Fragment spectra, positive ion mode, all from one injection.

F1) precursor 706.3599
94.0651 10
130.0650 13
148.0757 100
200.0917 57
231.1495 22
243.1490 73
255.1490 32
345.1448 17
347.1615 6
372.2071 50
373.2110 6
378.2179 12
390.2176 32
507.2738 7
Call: By mass alone: 130.0650 C9H8N+, 94.0651 C6H8N+. No confident formula. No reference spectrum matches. RT 3.5 min.

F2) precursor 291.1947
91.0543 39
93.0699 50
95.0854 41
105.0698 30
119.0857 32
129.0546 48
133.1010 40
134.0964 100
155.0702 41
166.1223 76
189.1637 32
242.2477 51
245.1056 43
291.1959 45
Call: Composition C18H27O3+; not identified further. Estimated probability 0.99. RT 3.6 min.
Peaks: 291.1959 = C18H27O3+ precursor | 189.1637 = C14H21+ | 155.0702 = C8H11O3+ | 133.1010 = C10H13+ | 129.0546 = C6H9O3+ | 119.0857 = C9H11+ | 105.0698 = C8H9+ | 95.0854 = C7H11+ | 93.0699 = C7H9+ | 91.0543 = C7H7+

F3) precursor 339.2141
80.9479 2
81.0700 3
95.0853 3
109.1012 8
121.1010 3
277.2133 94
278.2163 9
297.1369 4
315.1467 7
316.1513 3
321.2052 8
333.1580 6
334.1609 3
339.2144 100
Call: Tentative composition C17H32NaO5+. Another ion of the same compound would help confirm this. Estimated probability 0.75. RT 3.6 min.
Peaks: 339.2144 = C17H32NaO5+ precursor | 277.2133 = C16H30NaO2+ (CH2O3 lost) | 109.1012 = C8H13+

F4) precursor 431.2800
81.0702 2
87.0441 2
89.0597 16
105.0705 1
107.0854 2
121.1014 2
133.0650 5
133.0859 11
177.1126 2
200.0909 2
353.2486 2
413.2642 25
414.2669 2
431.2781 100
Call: By mass alone: 133.0859 C6H13O3+, 121.1014 C9H13+, 107.0854 C8H11+, 105.0705 C8H9+, 89.0597 C4H9O2+, 87.0441 C4H7O2+, 81.0702 C6H9+. Commonly read as 133.0859 (polyethylene glycol unit), 89.0597 (polyethylene glycol unit), though other structures fit. No confident formula. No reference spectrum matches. RT 3.6 min.

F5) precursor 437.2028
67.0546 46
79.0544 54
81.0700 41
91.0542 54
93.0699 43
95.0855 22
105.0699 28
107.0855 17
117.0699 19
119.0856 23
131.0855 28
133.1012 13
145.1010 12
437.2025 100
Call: Tentative formulas, best first: C19H33O11+ (100% of fragment height); C20H29N4O7+ (100% of fragment height). The first would be C19H32O11 as [M+H]+. Under C19H33O11+: assigned ions: 145.1010 C11H13+, 133.1012 C10H13+, 131.0855 C10H11+, 119.0856 C9H11+, 117.0699 C9H9+, 107.0855 C8H11+, 105.0699 C8H9+, 95.0855 C7H11+, 93.0699 C7H9+, 91.0542 C7H7+, 81.0700 C6H9+, 79.0544 C6H7+, 67.0546 C5H7+. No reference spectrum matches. RT 3.6 min.

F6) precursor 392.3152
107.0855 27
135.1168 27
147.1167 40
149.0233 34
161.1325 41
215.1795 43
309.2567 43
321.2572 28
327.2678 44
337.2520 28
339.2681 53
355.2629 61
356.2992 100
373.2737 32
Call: Composition C24H42NO3+; not identified further. A better scan would help confirm this. Estimated probability 0.91. RT 3.6 min.
Peaks: 339.2681 = C24H35O+ (2 H2O + NH3 lost) | 327.2678 = C23H35O+ (CH7NO2 lost) | 321.2572 = C24H33+ (H9NO3 lost) | 309.2567 = C23H33+ (CH9NO3 lost) | 215.1795 = C16H23+ | 161.1325 = C12H17+ | 149.0233 = C8H5O3+ | 147.1167 = C11H15+ | 135.1168 = C10H15+ | 107.0855 = C8H11+

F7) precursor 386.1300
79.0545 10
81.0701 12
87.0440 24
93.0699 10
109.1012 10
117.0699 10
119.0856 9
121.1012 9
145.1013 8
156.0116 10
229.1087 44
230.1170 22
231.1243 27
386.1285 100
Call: Likely formula C18H19N5O3S ([M+H]+, ion C18H20N5O3S+). A better scan would help confirm this. Estimated probability 0.89. RT 3.6 min.
Peaks: 386.1285 = C18H20N5O3S+ precursor | 231.1243 = C12H15N4O+ | 230.1170 = C14H16NO2+ | 229.1087 = C12H13N4O+ | 156.0116 = C6H6NO2S+ | 145.1013 = C11H13+ | 121.1012 = C9H13+ | 119.0856 = C9H11+ | 117.0699 = C9H9+ | 109.1012 = C8H13+ | 93.0699 = C7H9+ | 87.0440 = C4H7O2+ | 81.0701 = C6H9+ | 79.0545 = C6H7+

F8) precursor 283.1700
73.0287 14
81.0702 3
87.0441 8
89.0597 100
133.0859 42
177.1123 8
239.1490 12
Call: By mass alone: 133.0859 C6H13O3+, 89.0597 C4H9O2+, 87.0441 C4H7O2+, 73.0287 C3H5O2+. Commonly read as 133.0859 (polyethylene glycol unit), 89.0597 (polyethylene glycol unit), though other structures fit. No confident formula. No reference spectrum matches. RT 3.6 min.

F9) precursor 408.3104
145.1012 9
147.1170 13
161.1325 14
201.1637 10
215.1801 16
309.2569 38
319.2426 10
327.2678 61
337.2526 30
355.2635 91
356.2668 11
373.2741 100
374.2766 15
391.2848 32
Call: [M+NH4]+ of C24H38O4; best candidate, uncertain: 12-Ketolithocholic acid, CC(CCC(=O)O)C1CCC2C3CCC4CC(O)CCC4(C)C3CC(=O)C12C. Estimated probability 0.57. RT 3.6 min.
Peaks: 391.2848 = C24H39O4+ (NH3 lost) | 373.2741 = C24H37O3+ (H2O + NH3 lost) | 355.2635 = C24H35O2+ (2 H2O + NH3 lost) | 337.2526 = C24H33O+ (H9NO3 lost) | 327.2678 = C23H35O+ (CH7NO3 lost) | 319.2426 = C24H31+ (H11NO4 lost) | 309.2569 = C23H33+ (CH9NO4 lost) | 215.1801 = C16H23+ | 201.1637 = C15H21+ | 161.1325 = C12H17+ | 147.1170 = C11H15+ | 145.1012 = C11H13+
Structure candidates for C24H38O4 [M+NH4]+, most likely first: 12-Ketolithocholic acid, CC(CCC(=O)O)C1CCC2C3CCC4CC(O)CCC4(C)C3CC(=O)C12C, p=0.57 | 7beta-Hydroxy-12-oxo-5beta-cholan-24-oic Acid, CC(CCC(=O)O)C1CCC2C3C(O)CC4CCCCC4(C)C3CC(=O)C12C, p=0.07 | 3a,7k-chenodeoxy-cholic-acid, CC(CCC(=O)O)C1CCC2C3C(=O)CC4CC(O)CCC4(C)C3CCC12C, p=0.06 | none of these, p=0.30

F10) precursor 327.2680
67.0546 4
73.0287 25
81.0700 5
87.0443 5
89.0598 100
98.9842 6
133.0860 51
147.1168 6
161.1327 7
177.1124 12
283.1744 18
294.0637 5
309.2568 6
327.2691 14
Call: Composition C23H35O+; not identified further. A better scan would help confirm this. Some main peaks are unassigned, so the spectrum may be mixed. RT 3.6 min.

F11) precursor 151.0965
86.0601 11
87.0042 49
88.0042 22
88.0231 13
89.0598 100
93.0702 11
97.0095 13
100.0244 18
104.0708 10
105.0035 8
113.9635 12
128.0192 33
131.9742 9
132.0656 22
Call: [M+H]+ of C6H14O4; best candidate, uncertain: Triethylene glycol, OCCOCCOCCO. Some main peaks are unassigned, so the spectrum may be mixed. RT 3.7 min.

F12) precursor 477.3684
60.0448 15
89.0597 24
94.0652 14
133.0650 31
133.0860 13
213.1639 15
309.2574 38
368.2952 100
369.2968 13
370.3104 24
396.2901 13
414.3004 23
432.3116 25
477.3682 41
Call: Losses from the precursor: C2H7N to 432.3116. By mass alone: 133.0860 C6H13O3+, 94.0652 C6H8N+, 89.0597 C4H9O2+, 60.0448 C2H6NO+. Commonly read as 89.0597 (polyethylene glycol unit), though other structures fit. No confident formula. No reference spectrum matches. RT 3.7 min.

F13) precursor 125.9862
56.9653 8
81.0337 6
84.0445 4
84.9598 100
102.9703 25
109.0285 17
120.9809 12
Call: Likely calcium adduct ion: CaC3H4NO2+. Estimated probability 0.65. RT 3.7 min.

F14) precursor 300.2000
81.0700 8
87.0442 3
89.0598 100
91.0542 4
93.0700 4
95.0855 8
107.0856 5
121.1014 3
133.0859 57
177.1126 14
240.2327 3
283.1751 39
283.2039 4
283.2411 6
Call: [M+NH4]+ of C12H26O7; probably Hexaethylene glycol, OCCOCCOCCOCCOCCOCCO or a near isomer. Estimated probability 0.79. RT 3.7 min.
Peaks: 283.1751 = C12H27O7+ (NH3 lost) | 133.0859 = C6H13O3+ | 107.0856 = C8H11+ | 95.0855 = C7H11+ | 89.0598 = C4H9O2+ | 81.0700 = C6H9+
Structure candidates for C12H26O7 [M+NH4]+, most likely first: Hexaethylene glycol, OCCOCCOCCOCCOCCOCCO, p=0.45 | none of these, p=0.55

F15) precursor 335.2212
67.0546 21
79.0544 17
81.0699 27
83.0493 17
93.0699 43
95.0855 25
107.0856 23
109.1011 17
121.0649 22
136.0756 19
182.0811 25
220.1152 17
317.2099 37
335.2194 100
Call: Tentative composition C18H32NaO4+. Estimated probability 0.64. RT 3.7 min.
Peaks: 335.2194 = C18H32NaO4+ precursor | 317.2099 = C18H30NaO3+ (H2O lost) | 121.0649 = C8H9O+ | 109.1011 = C8H13+ | 107.0856 = C8H11+ | 95.0855 = C7H11+ | 93.0699 = C7H9+ | 83.0493 = C5H7O+ | 81.0699 = C6H9+ | 79.0544 = C6H7+ | 67.0546 = C5H7+

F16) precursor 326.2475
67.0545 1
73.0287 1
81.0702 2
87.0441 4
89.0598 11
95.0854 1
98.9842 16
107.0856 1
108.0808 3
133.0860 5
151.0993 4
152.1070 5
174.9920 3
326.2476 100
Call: Tentative composition C22H32NO+. A better scan would help confirm this. RT 3.7 min.

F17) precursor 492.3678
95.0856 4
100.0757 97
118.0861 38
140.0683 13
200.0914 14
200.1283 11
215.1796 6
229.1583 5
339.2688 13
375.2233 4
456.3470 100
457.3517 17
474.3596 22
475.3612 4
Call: [M+H]+ of C29H49NO5; probably Val-DCA, CC(C)C(NC(=O)CCC(C)C1CCC2C3CCC4CC(O)CCC4(C)C3CC(O)C12C)C(=O)O or a near isomer. Estimated probability 0.70. RT 3.7 min.
Peaks: 474.3596 = C29H48NO4+ (H2O lost) | 456.3470 = C29H46NO3+ (2 H2O lost) | 229.1583 = C16H21O+ | 215.1796 = C16H23+ | 200.1283 = C10H18NO3+ | 200.0914 = C9H14NO4+ | 118.0861 = C5H12NO2+ | 100.0757 = C5H10NO+ | 95.0856 = C7H11+

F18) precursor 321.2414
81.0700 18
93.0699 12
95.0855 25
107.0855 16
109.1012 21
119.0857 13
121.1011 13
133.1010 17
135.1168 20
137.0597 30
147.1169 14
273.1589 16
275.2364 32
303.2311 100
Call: [M+H]+ of C20H32O3; a weak lead is 12,15-Epoxy-13,14-dimethyloctadeca-12,14,16-trienoic acid, CC=Cc1oc(CCCCCCCCCCC(=O)O)c(C)c1C or something close to it. Estimated probability 0.55. RT 3.7 min.
Peaks: 303.2311 = C20H31O2+ (H2O lost) | 275.2364 = C19H31O+ (CH2O2 lost) | 147.1169 = C11H15+ | 137.0597 = C8H9O2+ | 135.1168 = C10H15+ | 133.1010 = C10H13+ | 121.1011 = C9H13+ | 119.0857 = C9H11+ | 109.1012 = C8H13+ | 107.0855 = C8H11+ | 95.0855 = C7H11+ | 93.0699 = C7H9+ | 81.0700 = C6H9+
Structure candidates for C20H32O3 [M+H]+, most likely first: 12,15-Epoxy-13,14-dimethyloctadeca-12,14,16-trienoic acid, CC=Cc1oc(CCCCCCCCCCC(=O)O)c(C)c1C, p=0.55 | 6-Oxocativic acid, CC1=CC(=O)C2C(C)(C)CCCC2(C)C1CCC(C)CC(=O)O, p=0.06 | none of these, p=0.39

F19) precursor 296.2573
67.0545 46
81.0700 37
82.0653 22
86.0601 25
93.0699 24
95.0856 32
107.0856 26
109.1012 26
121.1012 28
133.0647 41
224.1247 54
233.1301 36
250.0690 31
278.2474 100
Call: Likely formula C18H33NO2 ([M+H]+, ion C18H34NO2+). Estimated probability 0.89. RT 3.8 min.
Peaks: 278.2474 = C18H32NO+ (H2O lost) | 133.0647 = C9H9O+ | 121.1012 = C9H13+ | 109.1012 = C8H13+ | 107.0856 = C8H11+ | 95.0856 = C7H11+ | 93.0699 = C7H9+ | 86.0601 = C4H8NO+ | 82.0653 = C5H8N+ | 81.0700 = C6H9+ | 67.0545 = C5H7+

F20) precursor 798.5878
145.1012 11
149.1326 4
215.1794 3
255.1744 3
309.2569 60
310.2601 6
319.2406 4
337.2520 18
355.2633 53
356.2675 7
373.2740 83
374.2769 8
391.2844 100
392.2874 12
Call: [2M+NH4]+ of C24H38O4; probably 12-Ketolithocholic acid, CC(CCC(=O)O)C1CCC2C3CCC4CC(O)CCC4(C)C3CC(=O)C12C or a near isomer. Class: Steroids and steroid derivatives. Another ion of the same compound would help confirm this. Estimated probability 0.77. RT 3.8 min.
Peaks: 391.2844 = C24H39O4+ | 373.2740 = C24H37O3+ | 355.2633 = C24H35O2+ | 337.2520 = C24H33O+ | 319.2406 = C24H31+ | 309.2569 = C23H33+ | 145.1012 = C11H13+

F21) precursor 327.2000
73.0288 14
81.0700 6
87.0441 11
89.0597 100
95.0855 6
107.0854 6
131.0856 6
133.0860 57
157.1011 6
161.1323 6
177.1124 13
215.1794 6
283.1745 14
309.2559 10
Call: [M+H]+ of C14H30O8, probably heptaethylene glycol, OCCOCCOCCOCCOCCOCCOCCO. Estimated probability 0.70. RT 3.8 min.
Peaks: 283.1745 = C12H27O7+ (C2H4O lost) | 177.1124 = C8H17O4+ | 161.1323 = C12H17+ | 157.1011 = C12H13+ | 133.0860 = C6H13O3+ | 131.0856 = C10H11+ | 107.0854 = C8H11+ | 95.0855 = C7H11+ | 89.0597 = C4H9O2+ | 87.0441 = C4H7O2+ | 81.0700 = C6H9+ | 73.0288 = C3H5O2+
Structure candidates for C14H30O8 [M+H]+, most likely first: heptaethylene glycol, OCCOCCOCCOCCOCCOCCOCCO, p=0.70 | none of these, p=0.30

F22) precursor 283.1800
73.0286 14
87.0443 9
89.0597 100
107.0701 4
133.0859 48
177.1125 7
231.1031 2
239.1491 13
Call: By mass alone: 133.0859 C6H13O3+, 89.0597 C4H9O2+, 73.0286 C3H5O2+. Commonly read as 133.0859 (polyethylene glycol unit), 89.0597 (polyethylene glycol unit), though other structures fit. Tentative formulas, best first: C10H27N4O3S+ (74% of fragment height). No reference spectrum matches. RT 3.8 min.

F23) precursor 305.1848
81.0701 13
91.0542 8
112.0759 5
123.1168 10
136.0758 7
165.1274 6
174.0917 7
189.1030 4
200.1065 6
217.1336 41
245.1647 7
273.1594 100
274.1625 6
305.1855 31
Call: Losses from the precursor: CH4O to 273.1594. By mass alone: 165.1274 C11H17O+, 136.0758 C8H10NO+, 123.1168 C9H15+, 91.0542 C7H7+, 81.0701 C6H9+. Tentative formulas, best first: C17H25N2O3+ (96% of fragment height). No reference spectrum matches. RT 3.9 min.

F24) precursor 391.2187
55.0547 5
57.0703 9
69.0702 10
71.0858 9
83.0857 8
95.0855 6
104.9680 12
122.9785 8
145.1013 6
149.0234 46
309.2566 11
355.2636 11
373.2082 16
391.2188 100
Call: Losses from the precursor: H2O to 373.2082. By mass alone: 145.1013 C11H13+, 95.0855 C7H11+, 83.0857 C6H11+, 71.0858 C5H11+, 69.0702 C5H9+, 57.0703 C4H9+, 55.0547 C4H7+. No confident formula. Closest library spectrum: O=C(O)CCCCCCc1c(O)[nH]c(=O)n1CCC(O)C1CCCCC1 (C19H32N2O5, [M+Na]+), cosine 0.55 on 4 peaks; too weak to name it. RT 3.9 min.

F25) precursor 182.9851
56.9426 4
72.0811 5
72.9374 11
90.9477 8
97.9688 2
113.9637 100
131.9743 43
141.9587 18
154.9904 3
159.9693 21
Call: Likely inorganic or metal-containing ion. Estimated probability 0.80. RT 3.9 min.

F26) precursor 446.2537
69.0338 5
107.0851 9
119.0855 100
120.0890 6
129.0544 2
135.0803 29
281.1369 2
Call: Likely formula C25H32O6 ([M+NH4]+, ion C25H36NO6+). Estimated probability 0.89. RT 3.9 min.
Peaks: 135.0803 = C9H11O+ | 119.0855 = C9H11+ | 107.0851 = C8H11+ | 69.0338 = C4H5O+
Structure candidates for C25H32O6 [M+NH4]+, most likely first: Cc1ccc(C2OC(C(O)CO)C3OC(c4ccc(C)c(C)c4)OC(C)C3O2)cc1C, p=0.13 | Cc1ccc(C2OC3COC(c4ccc(C(C)C)cc4)OC3C(C(O)CO)O2)cc1C, p=0.09 | Cc1ccc(C2OCC3OC(c4ccc(C(C)C)cc4)OC(C(O)CO)C3O2)cc1C, p=0.05 | none of these, p=0.73

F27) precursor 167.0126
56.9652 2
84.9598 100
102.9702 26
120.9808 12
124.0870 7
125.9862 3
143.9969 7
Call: Likely inorganic or metal-containing ion. Estimated probability 0.80. RT 3.9 min.

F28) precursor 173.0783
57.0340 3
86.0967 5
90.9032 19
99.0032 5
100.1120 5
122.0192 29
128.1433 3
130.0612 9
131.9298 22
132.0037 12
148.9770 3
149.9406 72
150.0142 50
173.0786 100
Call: Tentative composition C6H14NaO4+. A better scan would help confirm this. Some main peaks are unassigned, so the spectrum may be mixed. RT 3.9 min.

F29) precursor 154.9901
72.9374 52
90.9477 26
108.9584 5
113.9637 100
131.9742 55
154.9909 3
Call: Likely inorganic or metal-containing ion. Estimated probability 0.80. RT 3.9 min.

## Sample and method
Source given for the study: environmental samples
Acquired on: Q Exactive
Preparation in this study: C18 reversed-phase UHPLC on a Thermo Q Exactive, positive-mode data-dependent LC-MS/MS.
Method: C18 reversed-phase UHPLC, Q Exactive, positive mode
Project: EMP 500 Metabolomics
